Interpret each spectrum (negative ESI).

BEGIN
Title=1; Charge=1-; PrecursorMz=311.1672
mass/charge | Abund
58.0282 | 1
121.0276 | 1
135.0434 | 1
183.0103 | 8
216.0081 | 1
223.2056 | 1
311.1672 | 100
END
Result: Ion formula C17H27O3S-; adduct and structure open. This scan alone may not settle the call. Retention 115 s. CE 35.

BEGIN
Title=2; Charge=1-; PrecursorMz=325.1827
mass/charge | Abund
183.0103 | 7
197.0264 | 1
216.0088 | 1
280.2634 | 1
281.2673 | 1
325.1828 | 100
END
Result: Ion formula C18H29O3S-; adduct and structure open. Retention 115 s. CE 35.

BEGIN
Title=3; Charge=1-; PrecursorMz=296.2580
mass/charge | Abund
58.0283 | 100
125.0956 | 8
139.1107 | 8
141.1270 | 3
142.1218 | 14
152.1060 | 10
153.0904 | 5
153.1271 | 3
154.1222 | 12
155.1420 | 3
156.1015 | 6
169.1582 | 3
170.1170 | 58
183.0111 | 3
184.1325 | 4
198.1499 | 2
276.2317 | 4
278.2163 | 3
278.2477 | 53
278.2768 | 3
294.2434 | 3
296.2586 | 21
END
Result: Losses from the precursor: H2O to 278.2477. Ion formula C18H34NO2-; adduct and structure open. Much of the strong signal is not assigned to this ion. Retention 118 s. CE 35.

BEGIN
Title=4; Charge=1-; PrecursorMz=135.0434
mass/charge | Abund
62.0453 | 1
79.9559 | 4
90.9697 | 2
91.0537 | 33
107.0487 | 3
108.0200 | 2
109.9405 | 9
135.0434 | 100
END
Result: Losses from the precursor: CO to 107.0487, CO2 to 91.0537. Fragments with one fitting formula: 108.0200 C4H2N3O-. Formula: undetermined. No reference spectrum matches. Retention 127 s. CE 35.

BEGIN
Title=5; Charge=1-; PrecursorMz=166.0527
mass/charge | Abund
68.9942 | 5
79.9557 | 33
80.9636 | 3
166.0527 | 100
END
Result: Likely inorganic or metal-containing ion. This scan alone may not settle the call. Retention 129 s. CE 35.

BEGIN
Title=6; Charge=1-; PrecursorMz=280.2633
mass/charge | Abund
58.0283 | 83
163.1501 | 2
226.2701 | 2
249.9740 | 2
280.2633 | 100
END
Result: Tentative composition C18H34NO-. Retention 135 s. CE 35.

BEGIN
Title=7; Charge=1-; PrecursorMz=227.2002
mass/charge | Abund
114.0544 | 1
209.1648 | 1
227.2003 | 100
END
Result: Tentative composition C14H27O2-. This scan alone may not settle the call. Retention 138 s. CE 35.

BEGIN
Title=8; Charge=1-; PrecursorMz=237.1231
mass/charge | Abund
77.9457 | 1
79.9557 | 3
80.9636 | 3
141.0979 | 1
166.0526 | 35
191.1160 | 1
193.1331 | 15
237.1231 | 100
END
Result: Losses from the precursor: CO2 to 193.1331. Tentative composition C12H17N2O3-. This scan alone may not settle the call. Retention 142 s. CE 35.

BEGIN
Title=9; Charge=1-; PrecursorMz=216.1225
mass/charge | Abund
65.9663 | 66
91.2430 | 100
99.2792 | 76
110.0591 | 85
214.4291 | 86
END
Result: Ion formula C10H18NO4-; adduct and structure open. This scan alone may not settle the call. Much of the strong signal is not assigned to this ion. Retention 148 s. CE 35.

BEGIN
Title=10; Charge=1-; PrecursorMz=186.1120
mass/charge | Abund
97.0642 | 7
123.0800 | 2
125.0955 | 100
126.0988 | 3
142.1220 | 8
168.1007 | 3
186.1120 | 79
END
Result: Ion formula C9H16NO3-; adduct and structure open. This scan alone may not settle the call. Much of the strong signal is not assigned to this ion. Retention 151 s. CE 35.

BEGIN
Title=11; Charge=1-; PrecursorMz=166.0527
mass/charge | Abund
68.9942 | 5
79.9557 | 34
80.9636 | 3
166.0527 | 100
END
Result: Likely inorganic or metal-containing ion. This scan alone may not settle the call. Retention 154 s. CE 35.

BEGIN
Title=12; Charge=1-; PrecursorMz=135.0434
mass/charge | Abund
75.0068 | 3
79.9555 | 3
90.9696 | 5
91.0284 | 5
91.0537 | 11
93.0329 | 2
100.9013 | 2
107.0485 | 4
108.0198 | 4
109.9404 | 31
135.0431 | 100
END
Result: Losses from the precursor: CO to 107.0485, CO2 to 91.0537. Fragments with one fitting formula: 108.0198 C4H2N3O-. Formula: undetermined. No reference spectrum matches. Retention 157 s. CE 35.

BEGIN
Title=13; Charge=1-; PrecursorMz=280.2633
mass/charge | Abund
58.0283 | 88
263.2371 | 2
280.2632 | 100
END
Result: Ion formula C18H34NO-; adduct and structure open. Retention 160 s. CE 35.

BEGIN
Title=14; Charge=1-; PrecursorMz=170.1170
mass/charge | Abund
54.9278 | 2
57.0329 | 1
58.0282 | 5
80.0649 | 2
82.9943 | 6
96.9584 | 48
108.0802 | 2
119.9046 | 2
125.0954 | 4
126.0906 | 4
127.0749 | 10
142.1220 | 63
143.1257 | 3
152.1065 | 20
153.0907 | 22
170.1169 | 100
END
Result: Losses from the precursor: NH3 to 153.0907, H2O to 152.1065, CO to 142.1220. Formula: undetermined. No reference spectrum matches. Retention 163 s. CE 35.

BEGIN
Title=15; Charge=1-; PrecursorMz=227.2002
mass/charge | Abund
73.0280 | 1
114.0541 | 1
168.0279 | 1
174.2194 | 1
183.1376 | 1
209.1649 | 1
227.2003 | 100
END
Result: Tentative composition C14H27O2-. This scan alone may not settle the call. Retention 163 s. CE 35.

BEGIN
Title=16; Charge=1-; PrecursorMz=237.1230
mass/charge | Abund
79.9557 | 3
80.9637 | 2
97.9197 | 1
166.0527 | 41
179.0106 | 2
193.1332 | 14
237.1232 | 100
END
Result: Losses from the precursor: CO2 to 193.1332. Tentative composition C12H17N2O3-. This scan alone may not settle the call. Retention 166 s. CE 35.

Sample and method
Sample origin: Mus musculus
Instrument: Thermo Q Exactive Orbitrap
Preparation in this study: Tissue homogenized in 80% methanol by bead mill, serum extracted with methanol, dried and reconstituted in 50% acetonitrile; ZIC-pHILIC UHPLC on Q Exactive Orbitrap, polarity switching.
Genotype: wild type dam
Health: normal pregnancy (euglycemic)
Treatment: 13C-glucose infusion of dam for 3 hours
Time: embryonic day 12
Material: fetal brain
Dataset: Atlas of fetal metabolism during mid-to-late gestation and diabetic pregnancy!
